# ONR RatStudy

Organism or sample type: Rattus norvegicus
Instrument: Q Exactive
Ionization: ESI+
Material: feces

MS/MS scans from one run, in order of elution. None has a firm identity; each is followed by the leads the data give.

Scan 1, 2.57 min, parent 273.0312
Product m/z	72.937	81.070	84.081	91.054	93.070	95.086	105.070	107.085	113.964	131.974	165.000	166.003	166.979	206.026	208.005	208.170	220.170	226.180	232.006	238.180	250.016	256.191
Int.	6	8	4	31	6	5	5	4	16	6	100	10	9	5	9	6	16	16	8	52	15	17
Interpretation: Fragments with one fitting formula: 91.054 C7H7+.

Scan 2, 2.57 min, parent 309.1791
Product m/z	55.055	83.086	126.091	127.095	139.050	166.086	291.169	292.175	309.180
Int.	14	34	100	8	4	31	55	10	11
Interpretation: Precursor loses H2O to 291.169. Candidate ion formulas, none certain: C16H25N2O4+, score 0.63. Top candidate: [M+H]+ of C16H24N2O4. Assuming C16H25N2O4+: fragment formulas: 291.169 C16H23N2O3+, 166.086 C9H12NO2+, 139.050 C6H7N2O2+, 126.091 C7H12NO+, 83.086 C6H11+, 55.055 C4H7+.

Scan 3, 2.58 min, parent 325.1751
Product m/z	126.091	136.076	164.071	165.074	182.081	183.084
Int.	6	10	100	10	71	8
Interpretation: Ion formula probably C16H25N2O5+. This spectrum alone may not be enough to confirm it. (p = 0.72).
Assigned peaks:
182.081 = C9H12NO3+
164.071 = C9H10NO2+
136.076 = C8H10NO+
126.091 = C7H12NO+

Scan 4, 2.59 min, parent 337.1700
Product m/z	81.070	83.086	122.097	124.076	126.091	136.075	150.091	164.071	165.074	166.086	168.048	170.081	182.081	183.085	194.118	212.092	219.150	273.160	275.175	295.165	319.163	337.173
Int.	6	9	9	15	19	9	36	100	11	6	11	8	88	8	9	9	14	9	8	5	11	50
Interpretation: Fragments with one fitting formula: 122.097 C8H12N+, 83.086 C6H11+, 81.070 C6H9+.

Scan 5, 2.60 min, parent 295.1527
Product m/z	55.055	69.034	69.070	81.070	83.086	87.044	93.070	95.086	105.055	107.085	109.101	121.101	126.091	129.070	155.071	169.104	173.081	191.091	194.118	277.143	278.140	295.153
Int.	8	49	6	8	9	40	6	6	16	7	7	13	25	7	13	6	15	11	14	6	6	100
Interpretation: Ion formula probably C16H23O5+. (p = 0.75).
Possible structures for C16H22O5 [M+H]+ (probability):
C=C(C)C(=O)OC(CC)CC12CCCCC1C(=O)OC2=O (10%)
C=C(C)C(=O)OC(C)OC1CC2(CC3CCC2C3)OC1=O (8%)
something else (82%)
Assigned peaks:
295.153 = C16H23O5+ (precursor)
277.143 = C16H21O4+ (loss of H2O)
191.091 = C8H15O5+
173.081 = C8H13O4+
155.071 = C8H11O3+
129.070 = C10H9+
109.101 = C8H13+
107.085 = C8H11+
105.055 = C4H9O3+
95.086 = C7H11+
93.070 = C7H9+
87.044 = C4H7O2+
83.086 = C6H11+
81.070 = C6H9+
69.070 = C5H9+
69.034 = C4H5O+
55.055 = C4H7+

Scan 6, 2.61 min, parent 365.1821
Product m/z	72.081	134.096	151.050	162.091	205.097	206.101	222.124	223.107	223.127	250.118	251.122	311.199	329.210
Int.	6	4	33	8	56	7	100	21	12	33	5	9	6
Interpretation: Ion formula probably C17H25N4O5+. Likely class: Carboxylic acids and derivatives. (p = 0.70).
Assigned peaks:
250.118 = C12H16N3O3+
223.107 = C11H15N2O3+
222.124 = C11H16N3O2+
205.097 = C11H13N2O2+
162.091 = C10H12NO+
151.050 = C7H7N2O2+
134.096 = C9H12N+
72.081 = C4H10N+

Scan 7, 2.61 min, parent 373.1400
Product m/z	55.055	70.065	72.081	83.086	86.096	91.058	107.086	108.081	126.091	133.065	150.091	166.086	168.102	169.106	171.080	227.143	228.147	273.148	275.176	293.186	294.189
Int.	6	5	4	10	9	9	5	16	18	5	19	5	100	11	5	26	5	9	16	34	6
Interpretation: Fragments with one fitting formula: 108.081 C7H10N+, 86.096 C5H12N+, 83.086 C6H11+, 55.055 C4H7+.

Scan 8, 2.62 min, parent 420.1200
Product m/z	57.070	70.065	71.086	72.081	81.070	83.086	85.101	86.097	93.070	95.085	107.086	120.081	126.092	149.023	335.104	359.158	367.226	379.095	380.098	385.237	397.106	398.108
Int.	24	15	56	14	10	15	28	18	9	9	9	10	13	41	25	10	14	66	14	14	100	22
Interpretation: Fragments with one fitting formula: 126.092 C7H12NO+, 120.081 C8H10N+, 107.086 C8H11+, 95.085 C7H11+, 93.070 C7H9+, 86.097 C5H12N+, 85.101 C6H13+, 83.086 C6H11+, 81.070 C6H9+, 72.081 C4H10N+, 71.086 C5H11+, 70.065 C4H8N+, 57.070 C4H9+.

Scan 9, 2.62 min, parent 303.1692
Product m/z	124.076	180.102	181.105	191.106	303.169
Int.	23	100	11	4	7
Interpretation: Ion formula probably C17H23N2O3+. (p = 0.53).
Assigned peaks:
303.169 = C17H23N2O3+ (precursor)
191.106 = C12H15O2+
180.102 = C10H14NO2+
124.076 = C7H10NO+

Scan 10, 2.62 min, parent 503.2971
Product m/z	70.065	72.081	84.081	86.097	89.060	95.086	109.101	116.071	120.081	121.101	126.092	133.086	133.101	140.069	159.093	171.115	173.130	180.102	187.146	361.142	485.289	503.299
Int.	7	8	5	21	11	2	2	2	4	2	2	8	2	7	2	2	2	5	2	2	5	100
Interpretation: Precursor loses H2O to 485.289. Fragments with one fitting formula: 133.101 C10H13+, 126.092 C7H12NO+, 120.081 C8H10N+, 116.071 C5H10NO2+, 109.101 C8H13+, 95.086 C7H11+, 89.060 C4H9O2+, 86.097 C5H12N+, 84.081 C5H10N+, 72.081 C4H10N+, 70.065 C4H8N+.

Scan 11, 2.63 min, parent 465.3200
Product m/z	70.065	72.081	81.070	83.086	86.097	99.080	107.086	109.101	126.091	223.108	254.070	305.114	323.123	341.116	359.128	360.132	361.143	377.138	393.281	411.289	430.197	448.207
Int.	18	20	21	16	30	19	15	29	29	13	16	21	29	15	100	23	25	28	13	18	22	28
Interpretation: Precursor loses 3 H2O to 411.289. Fragments with one fitting formula: 109.101 C8H13+, 107.086 C8H11+, 86.097 C5H12N+, 83.086 C6H11+, 81.070 C6H9+, 72.081 C4H10N+, 70.065 C4H8N+.

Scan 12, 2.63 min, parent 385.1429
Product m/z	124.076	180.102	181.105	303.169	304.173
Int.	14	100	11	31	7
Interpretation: Candidate ion formulas, none certain: C17H25N2O6S+, score 0.34.

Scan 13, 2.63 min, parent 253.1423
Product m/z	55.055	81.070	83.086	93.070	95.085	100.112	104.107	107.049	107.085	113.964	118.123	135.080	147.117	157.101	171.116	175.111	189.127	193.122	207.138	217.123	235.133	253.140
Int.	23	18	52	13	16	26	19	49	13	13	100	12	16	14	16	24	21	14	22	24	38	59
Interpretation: Precursor loses H2O to 235.133, CH2O2 to 207.138, C2H4O2 to 193.122, CH2O2 + H2O to 189.127. Fragments with one fitting formula: 147.117 C11H15+, 118.123 C6H16NO+, 107.085 C8H11+, 104.107 C5H14NO+, 100.112 C6H14N+, 95.085 C7H11+, 93.070 C7H9+, 83.086 C6H11+, 81.070 C6H9+, 55.055 C4H7+.

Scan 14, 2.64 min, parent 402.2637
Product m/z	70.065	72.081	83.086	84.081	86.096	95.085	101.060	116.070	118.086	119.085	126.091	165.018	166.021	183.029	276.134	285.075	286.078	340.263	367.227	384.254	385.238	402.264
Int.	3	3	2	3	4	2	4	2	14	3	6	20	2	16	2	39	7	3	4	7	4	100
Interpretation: Ion formula probably C24H36NO4+. A better scan would help confirm this.

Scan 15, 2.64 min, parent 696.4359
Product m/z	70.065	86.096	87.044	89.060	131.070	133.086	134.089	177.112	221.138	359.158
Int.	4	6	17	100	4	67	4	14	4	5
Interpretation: [M+NH4]+ of C30H62O16, probably HO-PEG15-OH, OCCOCCOCCOCCOCCOCCOCCOCCOCCOCCOCCOCCOCCOCCOCCO. Likely class: Organooxygen compounds. (p = 0.88).
Possible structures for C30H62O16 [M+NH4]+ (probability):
HO-PEG15-OH, OCCOCCOCCOCCOCCOCCOCCOCCOCCOCCOCCOCCOCCOCCOCCO (88%)
something else (12%)
Assigned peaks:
221.138 = C10H21O5+
177.112 = C8H17O4+
133.086 = C6H13O3+
131.070 = C6H11O3+
89.060 = C4H9O2+
87.044 = C4H7O2+

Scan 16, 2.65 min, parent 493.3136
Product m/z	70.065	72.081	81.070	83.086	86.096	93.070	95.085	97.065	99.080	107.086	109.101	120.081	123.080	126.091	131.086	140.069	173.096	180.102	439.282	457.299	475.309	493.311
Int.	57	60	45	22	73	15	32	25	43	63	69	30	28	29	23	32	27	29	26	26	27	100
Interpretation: Precursor loses 3 H2O to 439.282. Fragments with one fitting formula: 131.086 C10H11+, 120.081 C8H10N+, 109.101 C8H13+, 107.086 C8H11+, 95.085 C7H11+, 93.070 C7H9+, 86.096 C5H12N+, 83.086 C6H11+, 81.070 C6H9+, 72.081 C4H10N+, 70.065 C4H8N+.

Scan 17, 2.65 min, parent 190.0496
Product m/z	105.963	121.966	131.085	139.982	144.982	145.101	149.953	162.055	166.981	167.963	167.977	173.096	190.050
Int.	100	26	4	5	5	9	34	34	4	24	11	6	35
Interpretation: The ion is C10H8NO3+. A better scan would help confirm this. Some main peaks are unassigned, so the spectrum may be mixed.

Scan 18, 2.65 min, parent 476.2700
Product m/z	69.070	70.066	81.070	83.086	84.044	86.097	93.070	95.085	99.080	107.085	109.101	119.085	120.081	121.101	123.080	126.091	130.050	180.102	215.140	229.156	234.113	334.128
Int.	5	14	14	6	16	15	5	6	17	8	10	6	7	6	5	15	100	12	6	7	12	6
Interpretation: Fragments with one fitting formula: 130.050 C5H8NO3+, 120.081 C8H10N+, 119.085 C9H11+, 109.101 C8H13+, 107.085 C8H11+, 95.085 C7H11+, 93.070 C7H9+, 86.097 C5H12N+, 84.044 C4H6NO+, 83.086 C6H11+, 81.070 C6H9+, 70.066 C4H8N+, 69.070 C5H9+.

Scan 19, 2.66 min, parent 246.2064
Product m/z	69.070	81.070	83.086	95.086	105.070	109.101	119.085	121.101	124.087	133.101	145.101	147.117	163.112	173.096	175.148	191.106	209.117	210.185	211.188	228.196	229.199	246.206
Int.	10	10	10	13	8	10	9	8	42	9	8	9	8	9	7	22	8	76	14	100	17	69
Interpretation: Ion C13H28NO3+, likely [M+H]+ of C13H27NO3; structure open. (p = 0.89).
Assigned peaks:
246.206 = C13H28NO3+ (precursor)
228.196 = C13H26NO2+ (loss of H2O)
210.185 = C13H24NO+ (loss of 2 H2O)
175.148 = C13H19+ (loss of H9NO3)
147.117 = C11H15+ (loss of C2H13NO3)
133.101 = C10H13+
119.085 = C9H11+
109.101 = C8H13+
105.070 = C8H9+
95.086 = C7H11+
83.086 = C6H11+
81.070 = C6H9+
69.070 = C5H9+

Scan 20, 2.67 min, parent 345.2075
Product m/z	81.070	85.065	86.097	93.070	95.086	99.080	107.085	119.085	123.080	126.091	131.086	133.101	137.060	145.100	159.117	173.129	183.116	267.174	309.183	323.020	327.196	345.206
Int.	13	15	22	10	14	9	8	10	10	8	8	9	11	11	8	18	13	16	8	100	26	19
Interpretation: Precursor loses H2O to 327.196. Fragments with one fitting formula: 159.117 C12H15+, 145.100 C11H13+, 133.101 C10H13+, 131.086 C10H11+, 119.085 C9H11+, 107.085 C8H11+, 95.086 C7H11+, 93.070 C7H9+, 86.097 C5H12N+, 81.070 C6H9+.

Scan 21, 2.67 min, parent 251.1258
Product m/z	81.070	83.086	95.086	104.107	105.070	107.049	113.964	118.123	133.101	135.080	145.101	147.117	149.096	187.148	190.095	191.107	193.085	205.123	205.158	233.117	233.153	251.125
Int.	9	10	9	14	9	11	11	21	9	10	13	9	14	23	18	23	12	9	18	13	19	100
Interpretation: Fragments with one fitting formula: 147.117 C11H15+, 145.101 C11H13+, 133.101 C10H13+, 118.123 C6H16NO+, 105.070 C8H9+, 104.107 C5H14NO+, 95.086 C7H11+, 83.086 C6H11+, 81.070 C6H9+.

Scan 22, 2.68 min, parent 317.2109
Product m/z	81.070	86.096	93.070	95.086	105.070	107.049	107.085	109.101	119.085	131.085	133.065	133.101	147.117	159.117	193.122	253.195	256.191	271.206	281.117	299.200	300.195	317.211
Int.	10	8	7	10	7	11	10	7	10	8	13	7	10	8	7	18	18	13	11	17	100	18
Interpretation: The ion is C20H29O3+. Some main peaks are unassigned, so the spectrum may be mixed.
